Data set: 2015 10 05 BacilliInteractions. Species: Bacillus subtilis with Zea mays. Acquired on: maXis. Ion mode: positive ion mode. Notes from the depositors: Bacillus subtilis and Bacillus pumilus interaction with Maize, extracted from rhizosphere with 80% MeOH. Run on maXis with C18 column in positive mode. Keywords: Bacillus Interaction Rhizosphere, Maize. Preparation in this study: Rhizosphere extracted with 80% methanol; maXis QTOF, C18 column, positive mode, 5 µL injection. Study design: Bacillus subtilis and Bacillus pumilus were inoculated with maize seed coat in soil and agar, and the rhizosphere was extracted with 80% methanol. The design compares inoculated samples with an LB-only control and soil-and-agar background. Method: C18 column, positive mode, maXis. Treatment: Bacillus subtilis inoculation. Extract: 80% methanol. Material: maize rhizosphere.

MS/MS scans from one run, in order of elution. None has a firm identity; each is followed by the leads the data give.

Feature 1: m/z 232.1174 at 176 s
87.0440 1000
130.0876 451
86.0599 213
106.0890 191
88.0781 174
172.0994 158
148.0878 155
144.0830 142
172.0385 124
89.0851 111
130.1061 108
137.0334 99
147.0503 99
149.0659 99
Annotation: C10H18NO5+; most likely C10H17NO5 as [M+H]+. No structure assigned. Class: Carboxylic acids and derivatives. (p = 0.79).
Ranked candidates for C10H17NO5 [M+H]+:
  2-[acetyl(2-acetyloxyethyl)amino]ethyl acetate, CC(=O)OCCN(CCOC(C)=O)C(C)=O, p=0.38
  something else, p=0.62
Fragment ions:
  86.0599 = C4H8NO+ (loss of C6H10O4)
  87.0440 = C4H7O2+ (loss of C6H11NO3)
  130.0876 = C6H12NO2+ (loss of C4H6O3)

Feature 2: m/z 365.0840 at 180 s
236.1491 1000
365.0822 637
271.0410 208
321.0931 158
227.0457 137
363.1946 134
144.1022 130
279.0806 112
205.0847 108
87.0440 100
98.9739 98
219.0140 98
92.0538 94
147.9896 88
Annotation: Precursor loses CO2 to 321.0931. Low-mass fragments fit 87.0440 C4H7O2+. Formula: undetermined. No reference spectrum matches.

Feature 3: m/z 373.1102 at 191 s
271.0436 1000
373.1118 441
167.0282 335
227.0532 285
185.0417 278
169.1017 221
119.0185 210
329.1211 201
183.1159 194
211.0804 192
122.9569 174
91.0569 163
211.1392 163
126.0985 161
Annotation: Best ion formula, uncertain: C14H22NaO10+. This scan alone may not settle the call.

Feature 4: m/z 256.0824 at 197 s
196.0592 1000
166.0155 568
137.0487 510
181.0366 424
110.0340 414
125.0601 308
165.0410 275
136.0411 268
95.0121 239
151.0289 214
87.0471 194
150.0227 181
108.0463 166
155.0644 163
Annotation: Best ion formula, uncertain: C11H14NO6+. Much of the strong signal is not assigned to this ion.

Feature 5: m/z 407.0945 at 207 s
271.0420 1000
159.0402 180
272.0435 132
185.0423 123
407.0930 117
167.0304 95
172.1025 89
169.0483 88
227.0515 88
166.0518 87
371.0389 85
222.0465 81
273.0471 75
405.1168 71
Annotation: Best ion formula, uncertain: C17H20NaO10+. (p = 0.58).
Fragment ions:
  167.0304 = C6H8NaO4+
  169.0483 = C6H10NaO4+
  185.0423 = C6H10NaO5+
  227.0515 = C8H12NaO6+ (loss of C9H8O4)
  271.0420 = C9H12NaO8+ (loss of C8H8O2)
  407.0930 = C17H20NaO10+ (precursor)

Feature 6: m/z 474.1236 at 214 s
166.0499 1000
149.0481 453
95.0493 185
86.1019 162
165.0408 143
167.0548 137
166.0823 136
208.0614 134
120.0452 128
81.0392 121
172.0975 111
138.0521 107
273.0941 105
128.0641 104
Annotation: Best ion formula, uncertain: C19H24NO13+. (p = 0.56).
Fragment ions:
  95.0493 = C6H7O+
  120.0452 = C7H6NO+
  165.0408 = C5H9O6+
  166.0499 = C8H8NO3+
  172.0975 = C8H14NO3+
  208.0614 = C10H10NO4+

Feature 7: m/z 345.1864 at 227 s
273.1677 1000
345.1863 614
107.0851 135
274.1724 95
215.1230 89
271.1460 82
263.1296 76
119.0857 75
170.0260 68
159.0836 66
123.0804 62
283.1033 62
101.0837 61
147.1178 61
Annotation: Low-mass fragments fit 147.1178 C11H15+, 119.0857 C9H11+. Formula: undetermined. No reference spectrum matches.

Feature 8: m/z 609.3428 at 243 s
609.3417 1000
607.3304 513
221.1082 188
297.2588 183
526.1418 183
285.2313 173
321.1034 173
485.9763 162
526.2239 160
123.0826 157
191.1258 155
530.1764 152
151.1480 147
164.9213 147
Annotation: Low-mass fragments fit 151.1480 C11H19+. Formula: undetermined. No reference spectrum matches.
